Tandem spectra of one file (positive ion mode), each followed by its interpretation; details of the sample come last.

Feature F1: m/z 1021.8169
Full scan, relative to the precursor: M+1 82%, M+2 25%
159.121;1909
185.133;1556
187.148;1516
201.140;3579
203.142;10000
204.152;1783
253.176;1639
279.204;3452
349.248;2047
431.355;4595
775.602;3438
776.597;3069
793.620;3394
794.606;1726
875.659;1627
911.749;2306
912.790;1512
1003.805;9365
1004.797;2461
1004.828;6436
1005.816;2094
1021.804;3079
Mass differences fit NH3 to 1004.797. It comes off at 548 s. Collision energy 20.

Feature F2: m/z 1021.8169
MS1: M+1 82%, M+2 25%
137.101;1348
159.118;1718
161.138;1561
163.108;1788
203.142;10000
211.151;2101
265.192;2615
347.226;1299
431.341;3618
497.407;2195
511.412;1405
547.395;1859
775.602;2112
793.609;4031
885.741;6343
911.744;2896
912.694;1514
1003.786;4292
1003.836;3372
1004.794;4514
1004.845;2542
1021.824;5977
Mass differences fit NH3 to 1004.794. By mass alone: 161.138 C6H17N4O+, 159.118 C12H15+. It comes off at 548 s. Collision energy 20.

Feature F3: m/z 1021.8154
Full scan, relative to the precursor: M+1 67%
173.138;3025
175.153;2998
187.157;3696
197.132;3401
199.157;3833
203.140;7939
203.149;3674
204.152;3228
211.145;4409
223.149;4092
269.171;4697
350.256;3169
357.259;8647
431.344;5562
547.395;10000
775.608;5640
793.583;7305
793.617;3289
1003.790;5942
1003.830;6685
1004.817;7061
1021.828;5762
By mass alone: 173.138 C7H17N4O+. It comes off at 549 s. Collision energy 20.

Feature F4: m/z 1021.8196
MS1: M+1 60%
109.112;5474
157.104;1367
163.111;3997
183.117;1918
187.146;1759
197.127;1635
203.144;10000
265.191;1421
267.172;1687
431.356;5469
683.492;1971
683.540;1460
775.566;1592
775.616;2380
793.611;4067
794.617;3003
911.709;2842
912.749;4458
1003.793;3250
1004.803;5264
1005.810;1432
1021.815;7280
Mass differences fit NH3 to 1004.803. It comes off at 550 s. Collision energy 20.

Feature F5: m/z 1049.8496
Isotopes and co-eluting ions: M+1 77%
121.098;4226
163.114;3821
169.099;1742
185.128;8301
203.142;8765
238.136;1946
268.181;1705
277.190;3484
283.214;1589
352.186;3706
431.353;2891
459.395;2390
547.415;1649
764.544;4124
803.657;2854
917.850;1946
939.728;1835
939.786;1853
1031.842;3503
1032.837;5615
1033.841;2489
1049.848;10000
Mass differences fit H2O to 1031.842. It comes off at 563 s. Collision energy 20.

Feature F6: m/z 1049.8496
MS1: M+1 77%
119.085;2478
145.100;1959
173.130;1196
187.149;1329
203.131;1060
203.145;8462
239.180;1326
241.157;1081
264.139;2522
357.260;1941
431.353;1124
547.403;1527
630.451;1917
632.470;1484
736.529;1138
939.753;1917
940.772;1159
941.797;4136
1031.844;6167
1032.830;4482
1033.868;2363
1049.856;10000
Mass differences fit NH3 to 1032.830, H2O to 1031.844. By mass alone: 119.085 C9H11+. It comes off at 564 s. Collision energy 20.

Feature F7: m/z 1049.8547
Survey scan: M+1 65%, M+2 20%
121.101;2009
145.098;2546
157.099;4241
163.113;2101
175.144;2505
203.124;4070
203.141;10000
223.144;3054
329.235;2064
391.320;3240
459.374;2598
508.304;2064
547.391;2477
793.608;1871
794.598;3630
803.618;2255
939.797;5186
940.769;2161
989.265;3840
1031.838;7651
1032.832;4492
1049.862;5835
Mass differences fit NH3 to 1032.832. By mass alone: 163.113 C11H15O+. It comes off at 564 s. Collision energy 20.

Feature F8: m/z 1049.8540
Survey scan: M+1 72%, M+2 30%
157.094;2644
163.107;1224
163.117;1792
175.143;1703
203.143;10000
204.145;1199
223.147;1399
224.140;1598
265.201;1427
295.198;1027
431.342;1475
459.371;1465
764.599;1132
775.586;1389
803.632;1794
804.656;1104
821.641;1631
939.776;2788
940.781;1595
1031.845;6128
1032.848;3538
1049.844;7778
Mass differences fit H2O to 1031.845. By mass alone: 163.107 C6H15N2O3+. It comes off at 565 s. Collision energy 20.

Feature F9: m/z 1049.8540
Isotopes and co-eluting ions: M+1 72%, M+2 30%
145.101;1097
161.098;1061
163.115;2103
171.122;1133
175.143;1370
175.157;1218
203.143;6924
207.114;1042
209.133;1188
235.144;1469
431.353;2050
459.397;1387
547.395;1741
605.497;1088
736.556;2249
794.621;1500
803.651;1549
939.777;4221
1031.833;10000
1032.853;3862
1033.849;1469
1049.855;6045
By mass alone: 145.101 C11H13+. It comes off at 565 s. Collision energy 20.

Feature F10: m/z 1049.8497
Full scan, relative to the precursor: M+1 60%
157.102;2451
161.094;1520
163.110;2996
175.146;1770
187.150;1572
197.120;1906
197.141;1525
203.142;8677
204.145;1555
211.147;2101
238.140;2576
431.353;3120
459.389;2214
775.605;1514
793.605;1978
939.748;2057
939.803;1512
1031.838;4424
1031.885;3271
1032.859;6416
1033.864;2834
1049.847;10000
Tentative composition C70H113O6+. It comes off at 565 s. Collision energy 20.

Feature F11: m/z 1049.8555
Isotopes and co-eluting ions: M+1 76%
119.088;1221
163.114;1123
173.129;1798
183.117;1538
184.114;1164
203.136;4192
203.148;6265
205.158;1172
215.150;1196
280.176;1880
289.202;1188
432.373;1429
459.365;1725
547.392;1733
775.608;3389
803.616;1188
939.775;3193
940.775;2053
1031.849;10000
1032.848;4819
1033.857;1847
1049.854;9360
Mass differences fit H2O to 1031.849. It comes off at 566 s. Collision energy 20.

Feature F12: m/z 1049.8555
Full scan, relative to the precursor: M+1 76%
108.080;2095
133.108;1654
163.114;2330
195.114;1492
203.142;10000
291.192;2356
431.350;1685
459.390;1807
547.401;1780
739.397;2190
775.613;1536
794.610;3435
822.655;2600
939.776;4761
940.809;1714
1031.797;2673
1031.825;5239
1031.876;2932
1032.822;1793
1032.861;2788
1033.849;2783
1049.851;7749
No confident match or formula. It comes off at 566 s. Collision energy 20.

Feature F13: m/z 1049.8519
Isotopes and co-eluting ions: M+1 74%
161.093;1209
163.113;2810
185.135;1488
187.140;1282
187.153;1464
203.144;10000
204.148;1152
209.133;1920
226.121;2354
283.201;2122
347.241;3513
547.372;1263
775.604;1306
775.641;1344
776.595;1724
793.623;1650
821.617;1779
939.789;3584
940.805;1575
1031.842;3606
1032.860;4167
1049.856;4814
Mass differences fit H2O to 1031.842. By mass alone: 163.113 C11H15O+. It comes off at 566 s. Collision energy 20.

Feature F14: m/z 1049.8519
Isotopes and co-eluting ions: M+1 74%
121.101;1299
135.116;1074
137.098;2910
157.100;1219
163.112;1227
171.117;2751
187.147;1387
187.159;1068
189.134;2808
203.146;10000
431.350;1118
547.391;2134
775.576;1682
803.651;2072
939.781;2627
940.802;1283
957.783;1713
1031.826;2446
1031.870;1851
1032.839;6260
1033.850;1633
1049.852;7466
By mass alone: 171.117 C13H15+. It comes off at 566 s. Collision energy 20.

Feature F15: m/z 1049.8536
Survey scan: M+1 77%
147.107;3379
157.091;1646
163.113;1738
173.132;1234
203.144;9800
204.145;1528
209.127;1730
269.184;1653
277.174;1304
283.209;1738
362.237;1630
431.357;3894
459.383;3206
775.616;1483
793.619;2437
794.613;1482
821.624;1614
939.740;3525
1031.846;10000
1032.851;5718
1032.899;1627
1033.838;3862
Mass differences fit H2O to 1031.846. It comes off at 567 s. Collision energy 20.

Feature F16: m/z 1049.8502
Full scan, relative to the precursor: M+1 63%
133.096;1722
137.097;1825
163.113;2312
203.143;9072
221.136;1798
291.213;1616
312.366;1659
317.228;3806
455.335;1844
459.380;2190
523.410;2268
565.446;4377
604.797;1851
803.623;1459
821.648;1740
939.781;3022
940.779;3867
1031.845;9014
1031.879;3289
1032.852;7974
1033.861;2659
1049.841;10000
Mass differences fit H2O to 1031.845. By mass alone: 163.113 C11H15O+, 137.097 C9H13O+, 133.096 C5H13N2O2+. It comes off at 567 s. Collision energy 20.

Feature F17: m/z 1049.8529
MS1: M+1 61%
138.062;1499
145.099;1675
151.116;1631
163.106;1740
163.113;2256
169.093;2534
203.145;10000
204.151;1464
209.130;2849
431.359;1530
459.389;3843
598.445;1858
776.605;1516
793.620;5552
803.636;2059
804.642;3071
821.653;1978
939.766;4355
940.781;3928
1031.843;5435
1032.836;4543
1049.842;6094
Mass differences fit NH3 to 1032.836, H2O to 1031.843. By mass alone: 163.113 C11H15O+. It comes off at 568 s. Collision energy 20.

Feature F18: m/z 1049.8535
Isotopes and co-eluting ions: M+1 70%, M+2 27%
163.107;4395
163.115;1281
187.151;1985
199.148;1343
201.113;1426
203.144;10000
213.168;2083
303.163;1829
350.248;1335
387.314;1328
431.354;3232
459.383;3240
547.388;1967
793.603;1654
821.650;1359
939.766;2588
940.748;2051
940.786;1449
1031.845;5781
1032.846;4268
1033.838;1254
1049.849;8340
Mass differences fit H2O to 1031.845. By mass alone: 163.107 C6H15N2O3+. It comes off at 568 s. Collision energy 20.

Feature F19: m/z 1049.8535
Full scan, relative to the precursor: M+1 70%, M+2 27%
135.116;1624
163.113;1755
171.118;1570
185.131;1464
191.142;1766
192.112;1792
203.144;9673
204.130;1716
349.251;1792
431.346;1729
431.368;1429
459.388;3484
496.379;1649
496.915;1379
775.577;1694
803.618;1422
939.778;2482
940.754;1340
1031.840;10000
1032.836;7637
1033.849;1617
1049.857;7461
Mass differences fit NH3 to 1032.836. By mass alone: 171.118 C13H15+, 163.113 C11H15O+. It comes off at 569 s. Collision energy 20.

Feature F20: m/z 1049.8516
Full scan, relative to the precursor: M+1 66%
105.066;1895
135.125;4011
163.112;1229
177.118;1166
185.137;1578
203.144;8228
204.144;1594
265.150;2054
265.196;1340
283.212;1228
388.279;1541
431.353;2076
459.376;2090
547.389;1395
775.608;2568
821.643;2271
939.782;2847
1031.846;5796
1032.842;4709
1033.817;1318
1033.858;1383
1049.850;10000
Mass differences fit H2O to 1031.846. It comes off at 569 s. Collision energy 20.

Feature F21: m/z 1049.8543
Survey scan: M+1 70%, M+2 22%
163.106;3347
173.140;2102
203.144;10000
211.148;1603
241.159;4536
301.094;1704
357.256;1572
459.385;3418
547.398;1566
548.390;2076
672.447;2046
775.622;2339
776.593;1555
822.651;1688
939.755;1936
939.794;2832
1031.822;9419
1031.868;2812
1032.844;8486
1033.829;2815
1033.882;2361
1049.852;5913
By mass alone: 163.106 C6H15N2O3+. It comes off at 570 s. Collision energy 20.

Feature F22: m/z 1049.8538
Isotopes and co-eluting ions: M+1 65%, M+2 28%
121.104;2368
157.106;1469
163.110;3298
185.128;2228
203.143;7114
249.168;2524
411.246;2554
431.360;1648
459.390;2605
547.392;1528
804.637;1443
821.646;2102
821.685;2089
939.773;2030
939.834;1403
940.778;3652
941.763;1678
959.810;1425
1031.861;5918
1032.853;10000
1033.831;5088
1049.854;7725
Unknown. It comes off at 571 s. Collision energy 20.

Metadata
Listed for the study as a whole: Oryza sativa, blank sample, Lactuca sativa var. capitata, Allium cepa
Acquired on: Waters Xevo G2 Q-Tof
Sample: organism: Cucurbita maxima; tissue: fruit storage parenchyma(fruit flesh)
Dataset: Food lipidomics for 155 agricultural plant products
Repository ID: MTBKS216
